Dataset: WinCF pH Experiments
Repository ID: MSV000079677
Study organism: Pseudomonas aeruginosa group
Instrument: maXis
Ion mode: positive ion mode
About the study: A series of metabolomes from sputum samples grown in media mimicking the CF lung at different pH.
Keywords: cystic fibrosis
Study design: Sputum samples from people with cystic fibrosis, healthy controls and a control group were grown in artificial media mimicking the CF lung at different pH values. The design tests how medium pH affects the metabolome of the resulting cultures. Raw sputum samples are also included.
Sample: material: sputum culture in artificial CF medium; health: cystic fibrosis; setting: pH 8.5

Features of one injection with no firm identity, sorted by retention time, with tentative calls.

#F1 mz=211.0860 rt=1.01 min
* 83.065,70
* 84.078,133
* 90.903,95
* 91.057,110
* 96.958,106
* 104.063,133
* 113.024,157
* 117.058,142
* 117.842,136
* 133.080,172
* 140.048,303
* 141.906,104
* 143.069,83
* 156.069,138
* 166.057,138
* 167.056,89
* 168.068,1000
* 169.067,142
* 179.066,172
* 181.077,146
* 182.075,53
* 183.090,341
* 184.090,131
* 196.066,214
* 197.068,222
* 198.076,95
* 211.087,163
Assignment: C13H11N2O+; most likely C13H10N2O as [M+H]+. No structure assigned.

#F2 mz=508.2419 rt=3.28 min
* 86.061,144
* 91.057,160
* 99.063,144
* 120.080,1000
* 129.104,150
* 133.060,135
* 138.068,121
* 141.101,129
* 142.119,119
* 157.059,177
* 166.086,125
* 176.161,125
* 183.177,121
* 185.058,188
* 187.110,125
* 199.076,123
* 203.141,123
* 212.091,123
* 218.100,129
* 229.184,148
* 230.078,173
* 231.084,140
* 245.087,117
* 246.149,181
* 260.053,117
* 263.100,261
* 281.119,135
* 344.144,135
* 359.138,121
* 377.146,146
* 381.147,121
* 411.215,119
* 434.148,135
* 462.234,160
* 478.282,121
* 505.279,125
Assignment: Neutral losses: CH2O2 to 462.234. By mass alone: 120.080 C8H10N+, 86.061 C4H8NO+. Commonly read as 120.080 (phenylalanine immonium), though other structures fit.

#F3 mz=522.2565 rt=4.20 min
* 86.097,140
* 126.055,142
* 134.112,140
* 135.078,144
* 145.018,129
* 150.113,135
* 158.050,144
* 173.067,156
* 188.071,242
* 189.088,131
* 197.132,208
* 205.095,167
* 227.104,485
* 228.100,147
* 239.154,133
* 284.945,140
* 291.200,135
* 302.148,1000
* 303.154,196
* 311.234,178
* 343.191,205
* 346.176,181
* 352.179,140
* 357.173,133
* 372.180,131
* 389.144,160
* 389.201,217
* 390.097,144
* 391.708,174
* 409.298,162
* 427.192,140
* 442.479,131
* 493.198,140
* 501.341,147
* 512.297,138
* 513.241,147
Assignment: By mass alone: 150.113 C6H16NO3+, 126.055 C6H8NO2+, 86.097 C5H12N+.

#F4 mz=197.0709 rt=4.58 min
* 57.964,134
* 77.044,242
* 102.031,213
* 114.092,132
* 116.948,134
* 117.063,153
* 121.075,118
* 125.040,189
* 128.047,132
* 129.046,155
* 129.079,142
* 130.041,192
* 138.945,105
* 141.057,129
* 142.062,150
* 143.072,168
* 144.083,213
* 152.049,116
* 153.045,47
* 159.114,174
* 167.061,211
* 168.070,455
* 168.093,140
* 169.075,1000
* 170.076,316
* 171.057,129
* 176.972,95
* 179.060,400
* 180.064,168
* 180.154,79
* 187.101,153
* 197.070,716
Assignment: C12H9N2O+; most likely C12H8N2O as [M+H]+. No structure assigned.

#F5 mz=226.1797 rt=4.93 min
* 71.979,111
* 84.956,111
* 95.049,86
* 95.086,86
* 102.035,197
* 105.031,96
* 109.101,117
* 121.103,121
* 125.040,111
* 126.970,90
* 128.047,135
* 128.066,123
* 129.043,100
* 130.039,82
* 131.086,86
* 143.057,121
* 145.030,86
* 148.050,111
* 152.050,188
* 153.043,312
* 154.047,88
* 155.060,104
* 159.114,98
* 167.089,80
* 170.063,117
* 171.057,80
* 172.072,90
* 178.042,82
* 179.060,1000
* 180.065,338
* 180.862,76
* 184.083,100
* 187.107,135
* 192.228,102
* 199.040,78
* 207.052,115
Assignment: Ion formula probably C13H24NO2+. Some main peaks are unassigned, so the spectrum may be mixed.

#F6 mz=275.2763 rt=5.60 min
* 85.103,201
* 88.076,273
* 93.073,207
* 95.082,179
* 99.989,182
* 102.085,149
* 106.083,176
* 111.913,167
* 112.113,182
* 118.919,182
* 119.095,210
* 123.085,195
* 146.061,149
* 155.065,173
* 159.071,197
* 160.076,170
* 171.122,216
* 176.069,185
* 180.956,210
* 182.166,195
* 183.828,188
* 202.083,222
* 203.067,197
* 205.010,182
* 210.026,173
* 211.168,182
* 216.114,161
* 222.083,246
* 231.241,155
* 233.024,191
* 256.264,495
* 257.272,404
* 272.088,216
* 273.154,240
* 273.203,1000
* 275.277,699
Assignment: No annotation.

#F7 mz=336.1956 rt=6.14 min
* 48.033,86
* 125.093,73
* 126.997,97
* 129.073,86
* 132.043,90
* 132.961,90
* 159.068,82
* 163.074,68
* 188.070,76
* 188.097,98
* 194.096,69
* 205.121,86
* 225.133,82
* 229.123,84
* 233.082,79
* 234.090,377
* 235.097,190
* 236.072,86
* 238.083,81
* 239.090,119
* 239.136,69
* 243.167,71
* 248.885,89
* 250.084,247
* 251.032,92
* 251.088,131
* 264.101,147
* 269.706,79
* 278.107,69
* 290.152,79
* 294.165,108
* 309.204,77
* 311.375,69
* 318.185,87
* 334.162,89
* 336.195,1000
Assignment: The ion is C22H26NO2+.

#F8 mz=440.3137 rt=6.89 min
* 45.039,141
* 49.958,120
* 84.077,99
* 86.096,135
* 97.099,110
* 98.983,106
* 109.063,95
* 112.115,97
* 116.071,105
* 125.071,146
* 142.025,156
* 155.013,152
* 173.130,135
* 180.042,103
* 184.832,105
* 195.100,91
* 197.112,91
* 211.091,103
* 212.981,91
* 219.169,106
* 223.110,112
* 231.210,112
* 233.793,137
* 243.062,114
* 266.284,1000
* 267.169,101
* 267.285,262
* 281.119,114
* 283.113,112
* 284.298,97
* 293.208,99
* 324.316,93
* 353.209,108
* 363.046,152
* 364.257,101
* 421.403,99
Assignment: By mass alone: 116.071 C5H10NO2+, 86.096 C5H12N+. Tentative formulas, best first: C21H47NO6P+ (44% of fragment height).

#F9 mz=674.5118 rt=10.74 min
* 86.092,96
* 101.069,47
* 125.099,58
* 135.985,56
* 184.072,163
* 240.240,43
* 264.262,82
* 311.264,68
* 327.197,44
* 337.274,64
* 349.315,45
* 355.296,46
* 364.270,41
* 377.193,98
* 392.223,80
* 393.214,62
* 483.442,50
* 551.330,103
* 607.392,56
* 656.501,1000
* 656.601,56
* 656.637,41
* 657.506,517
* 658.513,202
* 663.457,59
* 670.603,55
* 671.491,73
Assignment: Neutral losses: H2O to 656.501. Tentative formulas, best first: C37H73NO7P+ (54% of fragment height). Top candidate: [M+H]+ of C37H72NO7P. Under C37H73NO7P+: main product ions: 656.501 C37H71NO6P+, 483.442 C30H59O4+, 337.274 C21H37O3+, 327.197 C21H27O3+.

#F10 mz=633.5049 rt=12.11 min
* 107.084,117
* 110.077,101
* 121.102,109 (C9H13+)
* 127.115,106
* 133.087,86
* 137.130,81
* 137.834,103
* 159.076,81 (C6H11N2O3+)
* 167.105,94
* 169.056,94
* 195.011,118
* 232.124,92
* 250.255,140
* 263.239,87
* 264.268,1000 (C18H34N+)
* 268.261,78
* 277.214,164 (C18H29O2+)
* 282.280,179 (C18H36NO+)
* 283.270,86
* 292.059,92
* 300.214,115
* 314.286,104 (C22H36N+)
* 317.210,114 (C20H29O3+)
* 321.227,81 (C16H33O6+)
* 337.268,98 (C16H37N2O5+)
* 355.337,83
* 419.230,78
* 494.568,106
* 545.494,84
* 559.565,86
* 586.498,101
* 587.519,94
* 589.366,94
* 616.592,135
* 631.495,115
* 633.504,169 (C34H69N2O8+ (precursor))
Assignment: Likely the lipid HexCer 28:1;O2 (C34H65NO8, [M+NH4]+).

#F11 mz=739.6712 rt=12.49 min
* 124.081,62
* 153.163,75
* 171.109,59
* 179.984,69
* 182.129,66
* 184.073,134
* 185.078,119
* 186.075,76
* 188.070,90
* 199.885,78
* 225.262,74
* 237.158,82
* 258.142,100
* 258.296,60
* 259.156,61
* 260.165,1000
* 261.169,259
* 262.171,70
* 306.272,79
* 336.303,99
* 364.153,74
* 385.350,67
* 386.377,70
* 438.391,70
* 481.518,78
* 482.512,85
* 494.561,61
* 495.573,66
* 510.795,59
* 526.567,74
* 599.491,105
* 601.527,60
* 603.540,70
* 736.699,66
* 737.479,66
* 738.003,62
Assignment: By mass alone: 153.163 C11H21+.
